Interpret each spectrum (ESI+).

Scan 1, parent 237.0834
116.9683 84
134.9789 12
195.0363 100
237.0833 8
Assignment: Probably not a sample metabolite as such: calcium adduct ion, CaC8H21O3S+. It comes off at 945 s.

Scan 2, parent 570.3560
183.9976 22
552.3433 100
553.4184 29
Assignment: The ion is C30H53NO7P+. This scan alone may not settle the call. It comes off at 957 s.

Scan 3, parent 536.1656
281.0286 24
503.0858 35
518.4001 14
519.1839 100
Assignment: Reads as siloxane background ion. This scan alone may not settle the call. It comes off at 968 s.

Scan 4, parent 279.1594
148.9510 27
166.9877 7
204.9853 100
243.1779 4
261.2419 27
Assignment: The ion is C16H23O4+. This scan alone may not settle the call. Some main peaks are unassigned, so the spectrum may be mixed. It comes off at 970 s.

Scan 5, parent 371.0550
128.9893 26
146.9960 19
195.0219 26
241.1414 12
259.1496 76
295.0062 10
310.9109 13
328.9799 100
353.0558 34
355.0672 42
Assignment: Reads as metal adduct ion. This scan alone may not settle the call. It comes off at 974 s.

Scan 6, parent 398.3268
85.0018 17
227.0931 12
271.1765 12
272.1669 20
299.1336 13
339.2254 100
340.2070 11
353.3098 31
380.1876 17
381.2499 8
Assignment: The ion is C23H44NO4+. This scan alone may not settle the call. Some main peaks are unassigned, so the spectrum may be mixed. It comes off at 975 s.

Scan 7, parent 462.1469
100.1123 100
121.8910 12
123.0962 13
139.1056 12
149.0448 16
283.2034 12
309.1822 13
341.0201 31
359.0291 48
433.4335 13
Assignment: Reads as siloxane background ion. It comes off at 975 s.

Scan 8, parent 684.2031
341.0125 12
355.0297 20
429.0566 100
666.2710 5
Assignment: Reads as siloxane background ion. This scan alone may not settle the call. It comes off at 978 s.

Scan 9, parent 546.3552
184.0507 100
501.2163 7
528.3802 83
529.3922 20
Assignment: The ion is C28H53NO7P+. This scan alone may not settle the call. Some main peaks are unassigned, so the spectrum may be mixed. It comes off at 983 s.

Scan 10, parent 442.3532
95.0860 9 C7H11+
100.1127 6 C6H14N+
103.0393 6 C4H7O3+
109.1016 6 C8H13+
121.0650 13 C8H9O+
144.1023 13 C7H14NO2+
145.0497 15 C6H9O4+
165.0915 10 C10H13O2+
242.1747 5 C13H24NO3+
442.3533 100 C25H48NO5+ (precursor)
Assignment: Tentative composition C25H48NO5+. This scan alone may not settle the call. It comes off at 985 s.

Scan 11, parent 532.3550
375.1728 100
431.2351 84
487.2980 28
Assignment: Precursor loses C2H7N to 487.2980. Formula candidates: C31H51NO4P+ 0.38. It comes off at 987 s.

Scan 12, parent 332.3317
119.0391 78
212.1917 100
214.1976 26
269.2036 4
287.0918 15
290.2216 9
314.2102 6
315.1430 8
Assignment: The ion is C23H42N+. This scan alone may not settle the call. Some main peaks are unassigned, so the spectrum may be mixed. It comes off at 998 s.

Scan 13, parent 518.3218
146.9820 73 C2H5NaO4P+
313.2743 40 C19H37O3+
459.2488 100 C21H41NaO7P+ loss of C3H9N
518.3227 35 C24H50NNaO7P+ (precursor)
Assignment: C24H50NNaO7P+; most likely C24H50NO7P as [M+Na]+. No structure assigned. Class: Glycerophospholipids. It comes off at 999 s.

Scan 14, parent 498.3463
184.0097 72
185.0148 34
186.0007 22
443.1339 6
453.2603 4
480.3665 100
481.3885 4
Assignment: Tentative composition C24H51NO7P+. What was isolated is the M+2 isotope of that ion. It comes off at 1001 s.

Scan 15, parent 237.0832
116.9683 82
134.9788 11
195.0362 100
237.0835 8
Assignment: Probably not a sample metabolite as such: calcium adduct ion, CaC8H21O3S+. It comes off at 1006 s.

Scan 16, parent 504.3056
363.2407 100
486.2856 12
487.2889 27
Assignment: Formula candidates: C23H48NNaO7P+ 0.45. It comes off at 1011 s.

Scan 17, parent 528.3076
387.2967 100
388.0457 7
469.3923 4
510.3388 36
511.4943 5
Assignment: The ion is C27H47NO7P+. This scan alone may not settle the call. It comes off at 1014 s.

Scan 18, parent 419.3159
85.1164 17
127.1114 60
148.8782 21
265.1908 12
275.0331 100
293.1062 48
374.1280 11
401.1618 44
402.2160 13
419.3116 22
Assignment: Tentative composition C26H43O4+. Some main peaks are unassigned, so the spectrum may be mixed. It comes off at 1023 s.

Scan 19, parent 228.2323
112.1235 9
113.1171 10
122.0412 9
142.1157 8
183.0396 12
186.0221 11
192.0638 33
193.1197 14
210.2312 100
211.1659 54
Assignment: Tentative composition C14H30NO+. Some main peaks are unassigned, so the spectrum may be mixed. It comes off at 1028 s.

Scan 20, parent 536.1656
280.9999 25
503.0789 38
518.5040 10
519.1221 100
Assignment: Reads as siloxane background ion. This scan alone may not settle the call. It comes off at 1030 s.

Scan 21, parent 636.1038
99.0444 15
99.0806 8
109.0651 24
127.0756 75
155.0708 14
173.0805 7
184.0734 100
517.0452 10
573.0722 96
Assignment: Fragments with one fitting formula: 155.0708 C8H11O3+, 127.0756 C7H11O2+, 109.0651 C7H9O+, 99.0806 C6H11O+, 99.0444 C5H7O2+. It comes off at 1033 s.

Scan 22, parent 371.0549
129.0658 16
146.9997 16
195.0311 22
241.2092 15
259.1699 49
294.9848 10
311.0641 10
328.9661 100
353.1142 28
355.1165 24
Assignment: Reads as metal adduct ion. This scan alone may not settle the call. It comes off at 1038 s.

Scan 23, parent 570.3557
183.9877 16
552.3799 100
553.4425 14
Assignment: The ion is C30H53NO7P+. This scan alone may not settle the call. Some main peaks are unassigned, so the spectrum may be mixed. It comes off at 1039 s.

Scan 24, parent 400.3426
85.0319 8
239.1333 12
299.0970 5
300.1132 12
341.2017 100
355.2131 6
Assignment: Tentative composition C23H46NO4+. Some main peaks are unassigned, so the spectrum may be mixed. It comes off at 1057 s.

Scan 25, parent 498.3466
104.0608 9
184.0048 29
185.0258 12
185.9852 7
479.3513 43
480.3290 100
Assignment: Tentative composition C24H51NO7P+. What was isolated is the M+2 isotope of that ion. It comes off at 1059 s.

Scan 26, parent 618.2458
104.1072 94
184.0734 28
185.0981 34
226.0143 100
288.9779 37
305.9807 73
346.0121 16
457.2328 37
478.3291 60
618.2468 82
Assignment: Fragments with one fitting formula: 104.1072 C5H14NO+. It comes off at 1065 s.

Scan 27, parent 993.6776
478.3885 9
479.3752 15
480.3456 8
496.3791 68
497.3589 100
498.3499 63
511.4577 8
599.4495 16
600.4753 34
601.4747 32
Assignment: Tentative composition C48H101N2O14P2+. What was isolated is the M+2 isotope of that ion. It comes off at 1069 s.

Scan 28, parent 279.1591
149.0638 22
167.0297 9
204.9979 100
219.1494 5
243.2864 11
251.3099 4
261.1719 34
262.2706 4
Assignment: The ion is C16H23O4+. This scan alone may not settle the call. Some main peaks are unassigned, so the spectrum may be mixed. It comes off at 1073 s.

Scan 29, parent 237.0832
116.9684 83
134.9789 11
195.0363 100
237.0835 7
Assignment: Probably not a sample metabolite as such: calcium adduct ion, CaC8H21O3S+. It comes off at 1074 s.

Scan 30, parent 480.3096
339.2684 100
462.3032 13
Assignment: Likely the lipid LPE 18:1 (C23H46NO7P, [M+H]+). This scan alone may not settle the call. It comes off at 1087 s.

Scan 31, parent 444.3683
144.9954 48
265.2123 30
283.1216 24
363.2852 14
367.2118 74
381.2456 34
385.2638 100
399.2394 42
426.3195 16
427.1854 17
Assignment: Tentative composition C25H50NO5+. This scan alone may not settle the call. It comes off at 1096 s.

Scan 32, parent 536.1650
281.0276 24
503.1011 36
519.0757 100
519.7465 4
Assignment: Reads as siloxane background ion. This scan alone may not settle the call. It comes off at 1097 s.

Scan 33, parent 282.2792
95.1284 7
121.1331 7
135.1622 6
137.1582 5
211.1984 35
237.1764 8
247.2784 14
252.2234 80
264.2454 100
265.2534 46 C18H33O+ loss of NH3
Assignment: Tentative composition C18H36NO+. It comes off at 1102 s.

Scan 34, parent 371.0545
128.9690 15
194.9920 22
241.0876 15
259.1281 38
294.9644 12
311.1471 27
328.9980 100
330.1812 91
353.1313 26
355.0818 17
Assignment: Reads as metal adduct ion. This scan alone may not settle the call. It comes off at 1104 s.

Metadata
Source: Mus musculus
MS platform: LTQ Orbitrap Velos Pro
Sample metadata: method: lipidomics LC-MS/MS positive mode, LTQ Orbitrap Velos Pro; material: lung; time: 2 days
Study: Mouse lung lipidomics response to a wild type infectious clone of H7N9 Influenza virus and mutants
Tags: omics, lipidomics, H7N9
Repository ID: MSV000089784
